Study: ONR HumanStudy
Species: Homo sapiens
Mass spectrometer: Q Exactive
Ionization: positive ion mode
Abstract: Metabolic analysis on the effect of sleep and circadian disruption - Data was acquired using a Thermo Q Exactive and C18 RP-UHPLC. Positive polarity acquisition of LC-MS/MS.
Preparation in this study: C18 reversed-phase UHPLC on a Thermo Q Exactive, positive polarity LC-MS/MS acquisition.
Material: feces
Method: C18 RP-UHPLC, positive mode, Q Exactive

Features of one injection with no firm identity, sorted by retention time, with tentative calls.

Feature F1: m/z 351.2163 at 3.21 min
{"msms": [[99.044, 256, "C5H7O2+"], [107.085, 78, "C8H11+"], [109.065, 115, "C7H9O+"], [123.080, 85], [125.096, 105], [153.091, 245, "C9H13O2+"], [183.102, 94, "C10H15O3+"], [193.122, 81, "C12H17O2+"], [211.136, 120], [351.220, 1000, "precursor"]]}
Assignment: Ion C20H31O5+, likely [M+H]+ of C20H30O5; structure open.

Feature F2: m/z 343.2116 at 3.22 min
{"msms": [[59.050, 1000, "C3H7O+"], [71.049, 124, "C4H7O+"], [99.044, 163, "C5H7O2+"], [107.085, 113, "C8H11+"], [125.096, 116], [137.060, 123, "C8H9O2+"], [163.075, 119, "C10H11O2+"], [177.091, 310, "C11H13O2+"], [181.049, 404, "C9H9O4+"], [309.168, 140, "C17H25O5+"]]}
Assignment: Ion C18H31O6+, likely [M+H]+ of C18H30O6; structure open. A better scan would help confirm this.

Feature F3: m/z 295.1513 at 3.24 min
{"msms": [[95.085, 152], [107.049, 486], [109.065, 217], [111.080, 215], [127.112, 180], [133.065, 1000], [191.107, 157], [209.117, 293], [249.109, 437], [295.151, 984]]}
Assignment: Reads as inorganic or metal-containing ion. A better scan would help confirm this.

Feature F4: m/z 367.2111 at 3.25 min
{"msms": [[71.049, 215, "C4H7O+"], [93.070, 180, "C7H9+"], [99.044, 1000, "C5H7O2+"], [109.065, 364, "C7H9O+"], [123.080, 194], [125.060, 165, "C7H9O2+"], [137.096, 150, "C9H13O+"], [165.091, 317, "C10H13O2+"], [183.102, 151, "C10H15O3+"], [367.215, 350, "precursor"]]}
Assignment: Ion C20H31O6+, likely [M+H]+ of C20H30O6; structure open.

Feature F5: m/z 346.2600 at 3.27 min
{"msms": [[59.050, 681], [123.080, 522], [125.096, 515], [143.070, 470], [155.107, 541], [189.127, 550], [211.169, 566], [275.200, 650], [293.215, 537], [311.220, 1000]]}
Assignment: By mass alone: 59.050 C3H7O+. Ranked ion formulas (unconfirmed): C18H36NO5+ (90% of fragment height).

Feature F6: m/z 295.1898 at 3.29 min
{"msms": [[95.085, 304, "C7H11+"], [107.049, 310, "C7H7O+"], [107.086, 268, "C8H11+"], [109.065, 373, "C7H9O+"], [111.080, 352, "C7H11O+"], [125.060, 363, "C7H9O2+"], [127.112, 349, "C8H15O+"], [133.065, 286, "C9H9O+"], [209.117, 1000, "C12H17O3+"], [295.192, 240, "precursor"]]}
Assignment: Ion C17H27O4+, likely [M+H]+ of C17H26O4; structure open.

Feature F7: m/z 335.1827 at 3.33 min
{"msms": [[85.065, 27, "C5H9O+"], [93.070, 23, "C7H9+"], [95.086, 27, "C7H11+"], [99.044, 26, "C5H7O2+"], [107.085, 33, "C8H11+"], [109.065, 29, "C7H9O+"], [123.080, 30], [125.096, 62], [143.107, 29, "C8H15O2+"], [335.182, 1000, "precursor"]]}
Assignment: Ion C17H28NaO5+, likely [M+Na]+ of C17H28O5; structure open. A better scan would help confirm this.

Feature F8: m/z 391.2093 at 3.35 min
{"msms": [[57.070, 81, "C4H9+"], [71.086, 105, "C5H11+"], [99.044, 71, "C5H7O2+"], [107.087, 55, "C8H11+"], [125.098, 82], [149.023, 651, "C8H5O3+"], [150.029, 58], [167.034, 60, "C8H7O4+"], [251.125, 204, "C12H20NaO4+"], [391.209, 1000, "precursor"]]}
Assignment: Ion C20H32NaO6+, likely [M+Na]+ of C20H32O6; structure open.

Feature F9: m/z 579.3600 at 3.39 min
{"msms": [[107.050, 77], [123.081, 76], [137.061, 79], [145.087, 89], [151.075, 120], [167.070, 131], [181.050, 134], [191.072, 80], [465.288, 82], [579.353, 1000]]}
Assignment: Not annotated.

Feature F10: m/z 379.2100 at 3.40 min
{"msms": [[93.070, 98, "C7H9+"], [95.085, 126, "C7H11+"], [99.044, 128, "C5H7O2+"], [107.086, 114, "C8H11+"], [109.065, 109, "C7H9O+"], [123.080, 111], [125.096, 139], [263.125, 100, "C15H19O4+"], [321.167, 89, "C18H25O5+"], [379.209, 1000, "precursor"]]}
Assignment: Ion C21H31O6+, likely [M+H]+ of C21H30O6; structure open.

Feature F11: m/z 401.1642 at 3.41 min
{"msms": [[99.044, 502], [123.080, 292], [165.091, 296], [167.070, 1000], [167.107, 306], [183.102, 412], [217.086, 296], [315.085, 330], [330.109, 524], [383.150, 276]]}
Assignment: Unknown.

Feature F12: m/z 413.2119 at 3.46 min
{"msms": [[97.065, 74, "C6H9O+"], [99.044, 150, "C5H7O2+"], [107.086, 108, "C8H11+"], [109.065, 82, "C7H9O+"], [125.096, 148], [143.107, 76, "C8H15O2+"], [197.079, 94, "C8H14NaO4+"], [209.117, 104, "C12H17O3+"], [211.094, 102, "C9H16NaO4+"], [413.214, 1000, "precursor"]]}
Assignment: Ion C19H34NaO8+, likely [M+Na]+ of C19H34O8; structure open. A better scan would help confirm this.

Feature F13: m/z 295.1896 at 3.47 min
{"msms": [[71.049, 128, "C4H7O+"], [95.086, 186, "C7H11+"], [121.101, 166], [125.060, 311, "C7H9O2+"], [127.112, 207, "C8H15O+"], [155.106, 122, "C9H15O2+"], [163.112, 155, "C11H15O+"], [191.107, 183, "C12H15O2+"], [209.117, 1000, "C12H17O3+"], [210.121, 154]]}
Assignment: Ion C17H27O4+, likely [M+H]+ of C17H26O4; structure open.

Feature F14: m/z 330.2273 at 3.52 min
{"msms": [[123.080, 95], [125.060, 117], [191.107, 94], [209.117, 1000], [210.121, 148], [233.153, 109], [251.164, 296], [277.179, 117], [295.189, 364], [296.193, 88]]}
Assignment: Ion C17H32NO5+, likely [M+NH4]+ of C17H28O5; structure open. Much of the strong signal is not assigned to this ion.

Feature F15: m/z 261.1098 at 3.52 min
{"msms": [[81.071, 96, "C6H9+"], [93.071, 80, "C7H9+"], [95.087, 102, "C7H11+"], [99.045, 81, "C5H7O2+"], [107.087, 96, "C8H11+"], [125.098, 69], [133.103, 79], [135.082, 95], [149.098, 105], [261.109, 1000, "precursor"]]}
Assignment: Ion formula probably C13H18NaO4+. The call may need more than this one scan.

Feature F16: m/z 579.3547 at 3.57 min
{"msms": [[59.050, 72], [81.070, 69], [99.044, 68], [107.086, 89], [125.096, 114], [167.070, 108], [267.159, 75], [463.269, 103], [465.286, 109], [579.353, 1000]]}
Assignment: By mass alone: 107.086 C8H11+, 81.070 C6H9+, 59.050 C3H7O+. Ranked ion formulas (unconfirmed): C32H51O9+ (100% of fragment height).

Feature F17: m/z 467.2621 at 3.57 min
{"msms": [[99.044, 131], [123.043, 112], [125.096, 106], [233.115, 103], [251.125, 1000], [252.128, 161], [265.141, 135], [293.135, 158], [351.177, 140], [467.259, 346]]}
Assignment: Not annotated.

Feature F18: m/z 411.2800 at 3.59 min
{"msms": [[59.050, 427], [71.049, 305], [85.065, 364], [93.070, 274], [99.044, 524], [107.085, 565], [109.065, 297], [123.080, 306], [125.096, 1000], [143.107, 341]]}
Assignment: By mass alone: 107.085 C8H11+, 93.070 C7H9+, 59.050 C3H7O+.

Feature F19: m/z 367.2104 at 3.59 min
{"msms": [[81.070, 87, "C6H9+"], [93.070, 103, "C7H9+"], [95.085, 98, "C7H11+"], [99.044, 152, "C5H7O2+"], [101.060, 83, "C5H9O2+"], [107.085, 100, "C8H11+"], [109.101, 85, "C8H13+"], [125.096, 93], [207.103, 78, "C12H15O3+"], [367.209, 1000, "precursor"]]}
Assignment: Ion formula probably C20H31O6+.

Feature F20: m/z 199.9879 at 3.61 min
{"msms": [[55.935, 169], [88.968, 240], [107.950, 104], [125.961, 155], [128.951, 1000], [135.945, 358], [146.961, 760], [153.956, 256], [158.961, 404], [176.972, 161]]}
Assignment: Reads as inorganic or metal-containing ion.

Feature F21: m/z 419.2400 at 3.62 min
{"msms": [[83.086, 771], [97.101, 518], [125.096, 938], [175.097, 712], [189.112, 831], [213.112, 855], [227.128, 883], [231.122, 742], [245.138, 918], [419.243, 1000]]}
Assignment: By mass alone: 97.101 C7H13+, 83.086 C6H11+. Ranked ion formulas (unconfirmed): C24H35O6+ (88% of fragment height).

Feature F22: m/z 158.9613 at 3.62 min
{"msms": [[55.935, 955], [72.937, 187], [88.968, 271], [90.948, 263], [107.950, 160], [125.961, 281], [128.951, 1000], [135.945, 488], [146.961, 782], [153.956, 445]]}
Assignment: Reads as inorganic or metal-containing ion.

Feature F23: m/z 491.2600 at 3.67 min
{"msms": [[59.050, 266, "C3H7O+"], [99.044, 243, "C5H7O2+"], [107.086, 189, "C8H11+"], [109.065, 173, "C7H9O+"], [123.080, 176], [125.096, 223], [165.091, 573, "C10H13O2+"], [213.115, 177], [245.137, 156], [491.261, 1000, "precursor"]]}
Assignment: Ion formula probably C25H40NaO8+. A better scan would help confirm this.

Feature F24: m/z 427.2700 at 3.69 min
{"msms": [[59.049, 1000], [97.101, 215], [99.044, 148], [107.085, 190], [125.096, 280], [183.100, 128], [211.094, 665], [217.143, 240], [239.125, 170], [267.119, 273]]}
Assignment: By mass alone: 107.085 C8H11+, 97.101 C7H13+, 59.049 C3H7O+.

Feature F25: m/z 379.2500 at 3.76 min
{"msms": [[72.081, 586], [99.044, 416, "C5H7O2+"], [107.085, 409, "C8H11+"], [123.080, 428], [125.096, 511], [127.112, 493, "C8H15O+"], [153.091, 480, "C9H13O2+"], [209.117, 447, "C12H17O3+"], [361.283, 1000], [379.252, 457, "precursor"]]}
Assignment: Ion formula C22H35O5+; adduct and structure open.

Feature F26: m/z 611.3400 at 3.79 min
{"msms": [[125.098, 391], [137.060, 794, "C8H9O2+"], [151.041, 582], [167.070, 977, "C9H11O3+"], [177.055, 1000, "C10H9O3+"], [181.049, 958], [191.070, 859, "C11H11O3+"], [395.204, 501, "C21H31O7+"], [447.356, 320], [611.341, 979, "precursor"]]}
Assignment: Ion formula probably C33H47N4O7+. A better scan would help confirm this.

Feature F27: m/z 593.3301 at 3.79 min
{"msms": [[59.050, 168, "C3H7O+"], [107.087, 136, "C8H11+"], [109.066, 155, "C7H9O+"], [125.096, 222], [167.073, 168], [267.161, 142], [379.210, 336], [477.247, 171, "C27H33N4O4+"], [479.260, 172], [593.329, 1000, "precursor"]]}
Assignment: Ion formula probably C33H45N4O6+. Likely class: Tetrapyrroles and derivatives. A better scan would help confirm this.
Chance of each structure for C33H44N4O6 [M+H]+: CCC1=C(C)C(Cc2[nH]c(C=C3N=C(CC4NC(=O)C(C)C4CC)C(C)=C3CCC(=O)O)c(CCC(=O)O)c2C)NC1=O (in silico), p=0.11 | something else, p=0.89

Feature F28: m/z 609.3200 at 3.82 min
{"msms": [[107.086, 314, "C8H11+"], [109.066, 296, "C7H9O+"], [123.082, 322], [125.098, 406], [137.061, 338, "C8H9O2+"], [150.093, 337], [166.086, 410], [168.102, 1000], [177.057, 357], [293.184, 646]]}
Assignment: Ion formula probably C32H49O11+. A better scan would help confirm this.

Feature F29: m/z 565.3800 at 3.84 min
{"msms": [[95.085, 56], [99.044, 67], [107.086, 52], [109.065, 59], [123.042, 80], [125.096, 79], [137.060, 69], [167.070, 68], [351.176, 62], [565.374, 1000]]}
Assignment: By mass alone: 107.086 C8H11+, 95.085 C7H11+.

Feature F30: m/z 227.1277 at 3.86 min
{"msms": [[67.054, 215, "C5H7+"], [97.101, 334, "C7H13+"], [109.101, 470, "C8H13+"], [125.096, 492], [128.951, 315], [163.940, 661], [181.951, 428], [186.956, 237], [189.112, 250, "C9H17O4+"], [227.127, 1000, "precursor"]]}
Assignment: Ion formula C12H19O4+; adduct and structure open. May be an in-source fragment.
